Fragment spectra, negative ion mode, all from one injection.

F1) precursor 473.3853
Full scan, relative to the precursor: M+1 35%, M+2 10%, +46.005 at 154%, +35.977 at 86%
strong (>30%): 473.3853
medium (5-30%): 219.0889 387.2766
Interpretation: Ion formula probably C27H53O6-. Another ion of the same compound would help confirm this. Retention 581 s.

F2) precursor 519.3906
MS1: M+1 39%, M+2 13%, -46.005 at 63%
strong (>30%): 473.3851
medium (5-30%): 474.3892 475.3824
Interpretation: Ion formula probably C28H55O8-. Retention 583 s.
Peak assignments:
  m/z 473.3851 C27H53O6- (loss of CH2O2)

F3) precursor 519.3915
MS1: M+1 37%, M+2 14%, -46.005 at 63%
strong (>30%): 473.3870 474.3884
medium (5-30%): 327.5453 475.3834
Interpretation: Ion formula probably C28H55O8-. Retention 585 s.
Peak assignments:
  m/z 473.3870 C27H53O6- (loss of CH2O2)

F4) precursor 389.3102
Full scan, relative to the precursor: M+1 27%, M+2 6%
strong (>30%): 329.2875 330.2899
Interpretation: Ion formula probably C22H45O3S-. Another ion of the same compound would help confirm this. Retention 585 s.
Peak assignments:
  m/z 329.2875 C20H41OS- (loss of C2H4O2)

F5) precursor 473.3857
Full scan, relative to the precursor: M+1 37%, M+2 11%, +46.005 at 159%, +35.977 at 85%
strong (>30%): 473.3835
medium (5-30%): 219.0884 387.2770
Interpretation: Ion formula probably C27H53O6-. Another ion of the same compound would help confirm this. Retention 585 s.
Peak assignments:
  m/z 219.0884 C9H15O6-
  m/z 387.2770 C21H39O6- (loss of C6H14)
  m/z 473.3835 C27H53O6- (precursor)

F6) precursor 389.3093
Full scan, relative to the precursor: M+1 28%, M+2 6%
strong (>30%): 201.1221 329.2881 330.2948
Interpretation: Ion formula probably C22H45O3S-. Another ion of the same compound would help confirm this. Retention 587 s.

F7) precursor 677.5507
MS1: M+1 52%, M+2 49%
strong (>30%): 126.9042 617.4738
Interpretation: Likely inorganic or metal-containing ion. A better scan would help confirm this. Retention 587 s.

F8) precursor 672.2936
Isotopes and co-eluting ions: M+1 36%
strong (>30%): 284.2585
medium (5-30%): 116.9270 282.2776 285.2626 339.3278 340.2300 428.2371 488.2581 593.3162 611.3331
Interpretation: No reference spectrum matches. Tentative formulas, best first: C38H43FN3O5S- (score 0.32, explains 74%); C35H44F2N3O6S- (score 0.32, explains 74%). Retention 588 s.

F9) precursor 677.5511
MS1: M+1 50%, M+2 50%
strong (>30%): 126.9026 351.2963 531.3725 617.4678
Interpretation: Likely inorganic or metal-containing ion. A better scan would help confirm this. Retention 588 s.

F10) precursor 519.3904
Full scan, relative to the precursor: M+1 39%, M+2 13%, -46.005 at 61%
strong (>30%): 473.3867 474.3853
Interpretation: Ion formula probably C28H55O8-. Retention 590 s.
Peak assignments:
  m/z 473.3867 C27H53O6- (loss of CH2O2)

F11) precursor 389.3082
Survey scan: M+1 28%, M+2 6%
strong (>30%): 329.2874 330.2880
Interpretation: The ion is C25H41O3-. A better scan would help confirm this. Retention 592 s.

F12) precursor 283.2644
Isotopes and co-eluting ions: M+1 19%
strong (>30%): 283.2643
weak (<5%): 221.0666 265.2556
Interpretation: The ion is C18H35O2-. A better scan would help confirm this. Retention 594 s.

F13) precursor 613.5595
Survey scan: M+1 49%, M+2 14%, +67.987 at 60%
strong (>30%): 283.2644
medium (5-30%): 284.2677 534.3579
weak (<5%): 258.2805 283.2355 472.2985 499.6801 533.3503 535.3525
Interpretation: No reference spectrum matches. Tentative formulas, best first: C41H73O3- (score 0.12, explains 41%). Retention 594 s.

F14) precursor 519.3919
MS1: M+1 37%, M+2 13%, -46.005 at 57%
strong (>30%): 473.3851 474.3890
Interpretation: Ion formula probably C28H55O8-. Retention 598 s.
Peak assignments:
  m/z 473.3851 C27H53O6- (loss of CH2O2)

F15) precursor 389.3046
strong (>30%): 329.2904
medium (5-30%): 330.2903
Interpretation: Ion formula probably C25H41O3-. A better scan would help confirm this. Some main peaks are unassigned, so the spectrum may be mixed. Retention 602 s.

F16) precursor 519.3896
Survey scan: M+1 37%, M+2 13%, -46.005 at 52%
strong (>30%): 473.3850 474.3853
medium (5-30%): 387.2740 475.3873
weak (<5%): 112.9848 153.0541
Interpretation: The ion is C28H55O8-. A better scan would help confirm this. Retention 607 s.
Peak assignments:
  m/z 387.2740 C21H39O6- (loss of C7H16O2)
  m/z 473.3850 C27H53O6- (loss of CH2O2)

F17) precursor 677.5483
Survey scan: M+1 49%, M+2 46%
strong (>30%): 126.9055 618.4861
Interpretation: Likely inorganic or metal-containing ion. A better scan would help confirm this. Retention 608 s.

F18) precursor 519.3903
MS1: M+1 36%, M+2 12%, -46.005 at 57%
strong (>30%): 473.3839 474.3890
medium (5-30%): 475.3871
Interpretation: Ion formula probably C28H55O8-. Retention 611 s.
Peak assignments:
  m/z 473.3839 C27H53O6- (loss of CH2O2)

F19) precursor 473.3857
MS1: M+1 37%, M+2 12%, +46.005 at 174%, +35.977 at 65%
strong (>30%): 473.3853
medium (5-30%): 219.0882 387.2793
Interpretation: Ion formula probably C27H53O6-. Another ion of the same compound would help confirm this. Retention 611 s.
Peak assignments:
  m/z 219.0882 C9H15O6-
  m/z 473.3853 C27H53O6- (precursor)

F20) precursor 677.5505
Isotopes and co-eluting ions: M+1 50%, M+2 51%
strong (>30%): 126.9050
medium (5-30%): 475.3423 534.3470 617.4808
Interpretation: Likely inorganic or metal-containing ion. A better scan would help confirm this. Retention 612 s.

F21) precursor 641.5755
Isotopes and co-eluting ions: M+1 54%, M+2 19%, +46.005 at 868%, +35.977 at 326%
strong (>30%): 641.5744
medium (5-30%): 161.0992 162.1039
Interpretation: The ion is C39H77O6-. A better scan would help confirm this. Retention 612 s.

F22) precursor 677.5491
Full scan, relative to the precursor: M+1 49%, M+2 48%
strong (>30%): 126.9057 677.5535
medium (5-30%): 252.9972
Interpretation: Likely inorganic or metal-containing ion. A better scan would help confirm this. Retention 614 s.

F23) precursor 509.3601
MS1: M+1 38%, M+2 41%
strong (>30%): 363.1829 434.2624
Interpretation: Ion formula probably C27H54ClO6-. Another ion of the same compound would help confirm this. Retention 620 s.

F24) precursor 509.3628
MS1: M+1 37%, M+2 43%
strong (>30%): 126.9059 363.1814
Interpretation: Ion formula probably C27H54ClO6-. Another ion of the same compound would help confirm this. Some main peaks are unassigned, so the spectrum may be mixed. Retention 621 s.

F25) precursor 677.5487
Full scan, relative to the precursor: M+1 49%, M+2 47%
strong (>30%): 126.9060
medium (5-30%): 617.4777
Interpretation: Likely inorganic or metal-containing ion. A better scan would help confirm this. Retention 622 s.

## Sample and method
Acquired on: Bruker timsTOF
Run type: blank
Data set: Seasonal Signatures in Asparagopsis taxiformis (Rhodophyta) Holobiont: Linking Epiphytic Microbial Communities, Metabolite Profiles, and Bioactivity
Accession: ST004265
